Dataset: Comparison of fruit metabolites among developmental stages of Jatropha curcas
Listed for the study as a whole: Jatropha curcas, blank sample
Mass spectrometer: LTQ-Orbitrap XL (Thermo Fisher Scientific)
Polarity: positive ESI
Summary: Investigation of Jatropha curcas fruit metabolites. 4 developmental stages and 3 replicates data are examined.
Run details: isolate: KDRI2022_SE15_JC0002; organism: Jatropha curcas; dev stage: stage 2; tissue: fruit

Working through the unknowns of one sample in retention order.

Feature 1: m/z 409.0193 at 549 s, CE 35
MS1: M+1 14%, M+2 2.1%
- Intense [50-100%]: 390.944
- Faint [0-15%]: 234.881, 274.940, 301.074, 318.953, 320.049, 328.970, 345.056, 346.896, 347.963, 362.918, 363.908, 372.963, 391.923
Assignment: Reads as inorganic or metal-containing ion. This scan alone may not settle the call. Confidence 0.78.

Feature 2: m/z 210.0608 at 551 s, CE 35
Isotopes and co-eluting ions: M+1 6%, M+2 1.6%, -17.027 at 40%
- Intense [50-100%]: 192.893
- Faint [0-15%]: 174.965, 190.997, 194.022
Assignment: Reads as inorganic or metal-containing ion. This scan alone may not settle the call. Confidence 0.78.

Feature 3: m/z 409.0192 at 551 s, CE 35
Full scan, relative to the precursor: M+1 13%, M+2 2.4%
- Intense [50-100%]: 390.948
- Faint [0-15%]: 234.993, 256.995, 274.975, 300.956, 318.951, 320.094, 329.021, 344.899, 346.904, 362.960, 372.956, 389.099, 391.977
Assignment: Reads as inorganic or metal-containing ion. This scan alone may not settle the call. Confidence 0.78.

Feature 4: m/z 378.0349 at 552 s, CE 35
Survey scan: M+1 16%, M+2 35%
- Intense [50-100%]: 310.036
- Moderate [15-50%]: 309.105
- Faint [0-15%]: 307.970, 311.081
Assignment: Reads as inorganic or metal-containing ion. This scan alone may not settle the call. Confidence 0.78.

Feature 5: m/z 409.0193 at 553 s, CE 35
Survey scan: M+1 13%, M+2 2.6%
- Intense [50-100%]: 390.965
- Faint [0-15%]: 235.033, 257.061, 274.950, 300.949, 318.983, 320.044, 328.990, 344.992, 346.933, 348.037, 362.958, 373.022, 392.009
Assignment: Reads as inorganic or metal-containing ion. Confidence 0.80.

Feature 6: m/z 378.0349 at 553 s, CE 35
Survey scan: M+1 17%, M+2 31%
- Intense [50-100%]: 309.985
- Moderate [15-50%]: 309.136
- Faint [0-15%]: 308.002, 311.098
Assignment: Reads as inorganic or metal-containing ion. This scan alone may not settle the call. Confidence 0.78.

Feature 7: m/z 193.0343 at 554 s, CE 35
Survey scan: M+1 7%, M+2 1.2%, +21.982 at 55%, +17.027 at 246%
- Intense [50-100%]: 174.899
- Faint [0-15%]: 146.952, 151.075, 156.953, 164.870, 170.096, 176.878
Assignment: Reads as inorganic or metal-containing ion. Confidence 0.65.

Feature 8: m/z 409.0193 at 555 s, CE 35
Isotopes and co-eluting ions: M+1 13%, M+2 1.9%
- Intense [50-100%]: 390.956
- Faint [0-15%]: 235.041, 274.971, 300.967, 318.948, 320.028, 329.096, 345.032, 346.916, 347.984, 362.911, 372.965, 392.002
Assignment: Reads as inorganic or metal-containing ion. This scan alone may not settle the call. Confidence 0.78.

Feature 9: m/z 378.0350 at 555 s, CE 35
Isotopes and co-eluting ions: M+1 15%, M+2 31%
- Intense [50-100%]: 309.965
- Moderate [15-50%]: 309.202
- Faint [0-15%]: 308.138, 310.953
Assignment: Reads as inorganic or metal-containing ion. Confidence 0.80.

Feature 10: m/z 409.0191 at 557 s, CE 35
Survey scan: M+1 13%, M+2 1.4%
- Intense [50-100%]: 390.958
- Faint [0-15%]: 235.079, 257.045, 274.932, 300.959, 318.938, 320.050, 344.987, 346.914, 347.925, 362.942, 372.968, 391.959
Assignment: Reads as inorganic or metal-containing ion. Confidence 0.80.

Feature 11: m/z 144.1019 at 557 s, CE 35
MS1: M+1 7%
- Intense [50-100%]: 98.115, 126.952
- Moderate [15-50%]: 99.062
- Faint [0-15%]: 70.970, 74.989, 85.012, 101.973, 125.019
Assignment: Ion formula probably C7H14NO2+. Much of the strong signal is not assigned to this ion.

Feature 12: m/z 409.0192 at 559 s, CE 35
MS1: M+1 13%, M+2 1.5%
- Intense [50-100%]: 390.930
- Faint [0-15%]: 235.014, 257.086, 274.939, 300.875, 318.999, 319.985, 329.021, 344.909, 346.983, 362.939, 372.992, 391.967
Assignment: Reads as inorganic or metal-containing ion. This scan alone may not settle the call. Confidence 0.78.

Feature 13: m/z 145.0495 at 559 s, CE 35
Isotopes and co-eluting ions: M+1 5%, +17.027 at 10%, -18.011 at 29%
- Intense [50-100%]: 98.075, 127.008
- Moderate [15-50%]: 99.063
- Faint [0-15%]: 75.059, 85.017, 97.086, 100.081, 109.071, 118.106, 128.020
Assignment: Ion formula probably C6H9O4+. This scan alone may not settle the call. Much of the strong signal is not assigned to this ion.

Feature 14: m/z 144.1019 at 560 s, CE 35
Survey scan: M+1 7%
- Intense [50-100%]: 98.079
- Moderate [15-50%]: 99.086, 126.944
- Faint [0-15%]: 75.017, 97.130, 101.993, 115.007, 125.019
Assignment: Ion formula probably C7H14NO2+. Much of the strong signal is not assigned to this ion.

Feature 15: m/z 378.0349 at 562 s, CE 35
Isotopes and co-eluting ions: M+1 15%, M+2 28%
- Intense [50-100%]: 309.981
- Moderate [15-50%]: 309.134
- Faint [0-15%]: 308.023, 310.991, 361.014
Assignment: Reads as inorganic or metal-containing ion. Confidence 0.80.

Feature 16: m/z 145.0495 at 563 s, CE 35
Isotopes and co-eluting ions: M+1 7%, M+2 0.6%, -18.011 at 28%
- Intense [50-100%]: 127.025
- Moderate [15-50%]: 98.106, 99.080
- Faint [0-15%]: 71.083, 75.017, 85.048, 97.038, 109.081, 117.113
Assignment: Ion formula probably C6H9O4+. This scan alone may not settle the call. Much of the strong signal is not assigned to this ion.

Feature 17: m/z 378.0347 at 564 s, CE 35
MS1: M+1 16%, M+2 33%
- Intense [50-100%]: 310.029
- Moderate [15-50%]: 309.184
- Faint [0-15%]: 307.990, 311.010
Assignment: Reads as inorganic or metal-containing ion. This scan alone may not settle the call. Confidence 0.78.

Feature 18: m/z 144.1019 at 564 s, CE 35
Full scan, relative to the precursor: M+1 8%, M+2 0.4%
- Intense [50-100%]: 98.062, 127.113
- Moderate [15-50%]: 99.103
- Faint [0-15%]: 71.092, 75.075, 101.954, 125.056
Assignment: Ion formula probably C7H14NO2+. Much of the strong signal is not assigned to this ion.

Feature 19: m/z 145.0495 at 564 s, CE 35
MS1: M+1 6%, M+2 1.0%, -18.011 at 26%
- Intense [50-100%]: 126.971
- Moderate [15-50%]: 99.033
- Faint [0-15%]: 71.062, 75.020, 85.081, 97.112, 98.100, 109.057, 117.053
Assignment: Composition C6H9O4+; not identified further. This scan alone may not settle the call. Much of the strong signal is not assigned to this ion.
